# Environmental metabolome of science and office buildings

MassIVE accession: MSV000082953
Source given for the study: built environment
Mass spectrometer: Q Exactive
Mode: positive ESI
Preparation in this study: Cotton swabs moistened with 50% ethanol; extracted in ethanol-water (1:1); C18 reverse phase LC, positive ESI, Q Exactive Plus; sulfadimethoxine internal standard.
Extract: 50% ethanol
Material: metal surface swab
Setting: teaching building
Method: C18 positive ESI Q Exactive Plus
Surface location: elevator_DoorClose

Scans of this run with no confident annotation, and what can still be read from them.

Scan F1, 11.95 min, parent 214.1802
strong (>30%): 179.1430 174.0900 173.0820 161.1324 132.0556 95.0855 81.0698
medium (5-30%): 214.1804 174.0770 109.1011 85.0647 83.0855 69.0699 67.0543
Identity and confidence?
Losses from the precursor: H2O + NH3 to 179.1430. Peaks explained: 179.1430 C12H19O+, 161.1324 C12H17+, 95.0855 C7H11+, 81.0698 C6H9+. Ion C12H24NO2+, likely [M+NH4]+ of C12H20O2; structure open.

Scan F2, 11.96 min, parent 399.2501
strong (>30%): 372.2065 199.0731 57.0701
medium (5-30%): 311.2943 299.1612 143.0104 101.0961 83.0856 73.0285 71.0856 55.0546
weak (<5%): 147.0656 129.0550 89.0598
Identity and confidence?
Assigned ions: 199.0731 C6H16O5P+, 101.0961 C6H13O+, 57.0701 C4H9+. C18H39O7P, seen as [M+H]+; assigned to Tri(butoxyethyl)phosphate, CCCCOCCOP(=O)(OCCOCCCC)OCCOCCCC. Likely class: Organic phosphoric acids and derivatives.
Possible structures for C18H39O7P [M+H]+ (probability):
- Tri(butoxyethyl)phosphate, CCCCOCCOP(=O)(OCCOCCCC)OCCOCCCC 93%
- other 7%

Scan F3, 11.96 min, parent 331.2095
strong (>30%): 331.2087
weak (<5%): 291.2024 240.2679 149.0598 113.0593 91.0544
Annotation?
Fragments with one fitting formula: 113.0593 C6H9O2+, 91.0544 C7H7+.

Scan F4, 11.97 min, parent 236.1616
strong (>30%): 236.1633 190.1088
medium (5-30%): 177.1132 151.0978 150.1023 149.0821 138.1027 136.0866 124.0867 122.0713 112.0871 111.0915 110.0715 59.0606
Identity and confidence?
Composition C12H23NNaO2+; not identified further. Another ion of the same compound would help confirm this.

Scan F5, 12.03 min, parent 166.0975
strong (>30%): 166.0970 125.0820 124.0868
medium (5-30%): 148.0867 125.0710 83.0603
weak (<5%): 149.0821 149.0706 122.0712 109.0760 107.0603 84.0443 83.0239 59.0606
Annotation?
Losses from the precursor: H2O to 148.0867, C2H2O to 124.0868. Fragment formulas: 149.0706 C8H9N2O+, 148.0867 C8H10N3+, 125.0710 C6H9N2O+, 124.0868 C6H10N3+, 83.0603 C4H7N2+, 59.0606 C2H7N2+. Ion C8H12N3O+, likely [M+H]+ of C8H11N3O; structure open.
Possible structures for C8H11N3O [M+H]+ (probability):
- N-(2,5-dimethylpyrimidin-4-yl)acetamide, CC(=O)Nc1nc(C)ncc1C (in silico) 9%
- CC(=O)Nc1cnc(C)nc1C (in silico) 4%
- CC(=O)Nc1nc(C)cnc1C (in silico) 4%
- other 83%

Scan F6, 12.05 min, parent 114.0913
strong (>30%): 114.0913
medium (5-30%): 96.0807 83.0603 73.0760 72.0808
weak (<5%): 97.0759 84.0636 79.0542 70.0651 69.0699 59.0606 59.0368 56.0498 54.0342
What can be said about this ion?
Losses from the precursor: H2O to 96.0807, H2O + NH3 to 79.0542, C2H2O to 72.0808, CH3NO to 69.0699. Ion C6H12NO+, likely [M+H]+ of C6H11NO; structure open.

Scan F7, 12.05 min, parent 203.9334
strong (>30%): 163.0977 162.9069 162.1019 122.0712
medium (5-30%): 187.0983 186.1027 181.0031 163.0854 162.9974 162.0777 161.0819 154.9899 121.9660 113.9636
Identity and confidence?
Unassigned.

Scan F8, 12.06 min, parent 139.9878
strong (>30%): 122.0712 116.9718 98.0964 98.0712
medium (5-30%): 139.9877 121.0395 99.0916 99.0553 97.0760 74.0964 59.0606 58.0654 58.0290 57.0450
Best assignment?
Likely inorganic or metal-containing ion. This scan alone may not settle the call.

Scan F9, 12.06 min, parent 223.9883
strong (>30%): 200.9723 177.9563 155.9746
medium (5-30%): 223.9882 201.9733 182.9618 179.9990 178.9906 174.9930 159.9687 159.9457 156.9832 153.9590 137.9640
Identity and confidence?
Likely inorganic or metal-containing ion.

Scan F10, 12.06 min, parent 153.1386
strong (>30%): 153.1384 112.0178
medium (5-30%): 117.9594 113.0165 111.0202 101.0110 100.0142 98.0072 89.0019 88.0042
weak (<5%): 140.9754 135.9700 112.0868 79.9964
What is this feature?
Composition C9H17N2+; not identified further. This scan alone may not settle the call. Some main peaks are unassigned, so the spectrum may be mixed.

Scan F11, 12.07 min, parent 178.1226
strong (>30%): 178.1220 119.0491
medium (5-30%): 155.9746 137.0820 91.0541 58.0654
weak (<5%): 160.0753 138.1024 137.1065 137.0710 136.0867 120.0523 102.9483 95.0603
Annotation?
Losses from the precursor: C3H9N to 119.0491. Assigned ions: 119.0491 C8H7O+, 91.0541 C7H7+, 58.0654 C3H8N+. Ion C11H16NO+, likely [M]+ of C11H16NO; structure open.
Possible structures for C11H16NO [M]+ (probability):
- trimethyl(phenacyl)azanium, C[N+](C)(C)CC(=O)c1ccccc1 17%
- (3-formylphenyl)methyl-trimethylazanium, C[N+](C)(C)Cc1cccc(C=O)c1 4%
- (2-formylphenyl)methyl-trimethylazanium, C[N+](C)(C)Cc1ccccc1C=O 3%
- other 76%

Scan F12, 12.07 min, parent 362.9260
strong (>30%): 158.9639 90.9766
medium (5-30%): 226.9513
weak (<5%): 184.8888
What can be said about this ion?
Likely inorganic or metal-containing ion.

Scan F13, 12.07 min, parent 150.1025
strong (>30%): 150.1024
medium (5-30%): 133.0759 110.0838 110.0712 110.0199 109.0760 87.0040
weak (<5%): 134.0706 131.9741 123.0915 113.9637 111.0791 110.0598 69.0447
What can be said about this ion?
Losses from the precursor: NH3 to 133.0759, HCN to 123.0915. Fragment formulas: 134.0706 C7H8N3+, 133.0759 C8H9N2+, 110.0712 C5H8N3+, 109.0760 C6H9N2+. Best ion formula, uncertain: C8H12N3+.

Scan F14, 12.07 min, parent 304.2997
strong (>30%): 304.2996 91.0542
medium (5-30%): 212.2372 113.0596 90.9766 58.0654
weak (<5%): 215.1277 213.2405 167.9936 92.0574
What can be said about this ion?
Fragment formulas: 212.2372 C14H30N+, 91.0542 C7H7+, 58.0654 C3H8N+. [M]+ of C21H38N; probably Benzododecinium, CCCCCCCCCCCC[N+](C)(C)Cc1ccccc1 or a near isomer. Likely class: Benzene and substituted derivatives.
Possible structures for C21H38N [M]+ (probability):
- Benzododecinium, CCCCCCCCCCCC[N+](C)(C)Cc1ccccc1 70%
- other 30%

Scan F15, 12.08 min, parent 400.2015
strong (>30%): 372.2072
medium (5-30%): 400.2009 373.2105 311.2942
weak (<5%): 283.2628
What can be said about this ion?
Losses from the precursor: CO to 372.2072. Ranked ion formulas (unconfirmed): C25H26N3O2+ (score 0.28, explains 44%).

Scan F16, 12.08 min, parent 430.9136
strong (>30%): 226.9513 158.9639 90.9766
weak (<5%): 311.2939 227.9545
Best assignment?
Likely inorganic or metal-containing ion.

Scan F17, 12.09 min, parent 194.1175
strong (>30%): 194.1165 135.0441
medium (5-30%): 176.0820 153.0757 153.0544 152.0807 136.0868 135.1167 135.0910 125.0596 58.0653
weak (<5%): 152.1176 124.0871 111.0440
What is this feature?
Losses from the precursor: C3H9N to 135.0441. Fragment formulas: 135.1167 C10H15+, 135.0441 C8H7O2+, 125.0596 C7H9O2+, 58.0653 C3H8N+. Ion C11H16NO2+, likely [M+H]+ of C11H15NO2; structure open.

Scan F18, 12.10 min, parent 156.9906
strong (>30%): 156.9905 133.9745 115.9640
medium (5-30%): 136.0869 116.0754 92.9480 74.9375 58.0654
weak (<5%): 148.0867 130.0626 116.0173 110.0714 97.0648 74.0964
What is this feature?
Likely nickel adduct ion: NiC4H7N2O+.

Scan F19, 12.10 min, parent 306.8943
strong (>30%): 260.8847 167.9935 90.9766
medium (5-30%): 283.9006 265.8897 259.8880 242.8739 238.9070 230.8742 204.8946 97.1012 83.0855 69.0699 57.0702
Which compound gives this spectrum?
Likely inorganic or metal-containing ion. This scan alone may not settle the call.

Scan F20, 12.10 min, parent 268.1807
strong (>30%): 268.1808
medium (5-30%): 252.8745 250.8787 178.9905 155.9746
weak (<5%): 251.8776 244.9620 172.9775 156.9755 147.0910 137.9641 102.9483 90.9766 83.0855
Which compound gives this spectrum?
Best ion formula, uncertain: C17H22N3+. The call may need more than this one scan.

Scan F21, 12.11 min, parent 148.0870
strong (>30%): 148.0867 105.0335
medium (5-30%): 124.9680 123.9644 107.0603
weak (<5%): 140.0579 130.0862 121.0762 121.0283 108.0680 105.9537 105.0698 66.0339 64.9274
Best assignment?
Composition C8H10N3+; not identified further. This scan alone may not settle the call.

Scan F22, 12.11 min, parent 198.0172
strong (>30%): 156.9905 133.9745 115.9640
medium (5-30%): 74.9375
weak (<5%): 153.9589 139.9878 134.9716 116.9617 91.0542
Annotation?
Likely inorganic or metal-containing ion.

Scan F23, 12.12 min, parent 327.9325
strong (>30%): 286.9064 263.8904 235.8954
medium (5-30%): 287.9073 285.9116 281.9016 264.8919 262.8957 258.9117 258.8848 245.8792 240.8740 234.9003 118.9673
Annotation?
Likely inorganic or metal-containing ion.

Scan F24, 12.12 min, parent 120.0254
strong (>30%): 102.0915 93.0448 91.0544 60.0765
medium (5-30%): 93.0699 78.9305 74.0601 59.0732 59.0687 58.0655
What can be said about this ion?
Unassigned.

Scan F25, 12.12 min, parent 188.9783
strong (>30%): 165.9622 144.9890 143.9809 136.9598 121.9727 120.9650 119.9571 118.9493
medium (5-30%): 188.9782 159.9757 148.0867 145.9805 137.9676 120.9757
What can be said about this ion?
Likely inorganic or metal-containing ion.

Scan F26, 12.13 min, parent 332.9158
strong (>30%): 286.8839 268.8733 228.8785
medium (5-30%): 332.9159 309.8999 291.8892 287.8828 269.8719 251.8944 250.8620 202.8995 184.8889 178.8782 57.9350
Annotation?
Likely inorganic or metal-containing ion.

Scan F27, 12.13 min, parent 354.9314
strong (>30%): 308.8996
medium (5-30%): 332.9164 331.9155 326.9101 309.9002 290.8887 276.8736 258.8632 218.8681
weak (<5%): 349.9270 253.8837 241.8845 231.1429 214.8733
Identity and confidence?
Likely inorganic or metal-containing ion.

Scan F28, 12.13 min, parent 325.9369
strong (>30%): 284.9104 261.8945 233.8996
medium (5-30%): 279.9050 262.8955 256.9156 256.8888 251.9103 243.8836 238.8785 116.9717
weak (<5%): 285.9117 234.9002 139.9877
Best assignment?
Likely inorganic or metal-containing ion.

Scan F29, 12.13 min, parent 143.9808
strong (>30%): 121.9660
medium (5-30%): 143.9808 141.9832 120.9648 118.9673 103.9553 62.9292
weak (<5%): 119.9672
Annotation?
Likely inorganic or metal-containing ion.
